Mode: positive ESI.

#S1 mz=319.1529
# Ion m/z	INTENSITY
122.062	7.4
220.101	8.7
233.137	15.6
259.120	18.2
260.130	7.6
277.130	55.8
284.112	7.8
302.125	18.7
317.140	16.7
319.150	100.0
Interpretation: Neutral losses: NH3 to 302.125. Observed at 1.8 min.

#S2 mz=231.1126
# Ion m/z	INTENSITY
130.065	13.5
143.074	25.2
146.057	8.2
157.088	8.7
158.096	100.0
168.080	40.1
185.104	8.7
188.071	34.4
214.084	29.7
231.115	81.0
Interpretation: Formula candidates: C13H15N2O2+ 0.94. The first would be C13H14N2O2 as [M+H]+. Assuming C13H15N2O2+: peaks explained: 188.071 C11H10NO2+, 168.080 C12H10N+, 158.096 C11H12N+, 130.065 C9H8N+. Observed at 1.8 min.

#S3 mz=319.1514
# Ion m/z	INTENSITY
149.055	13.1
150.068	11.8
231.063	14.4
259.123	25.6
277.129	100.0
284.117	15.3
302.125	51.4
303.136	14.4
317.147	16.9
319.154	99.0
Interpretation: Neutral losses: NH3 to 302.125. Observed at 1.8 min.

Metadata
Species: Homo sapiens
Acquired on: maXis
Sample: material: feces
Data set: Danone fermentation study
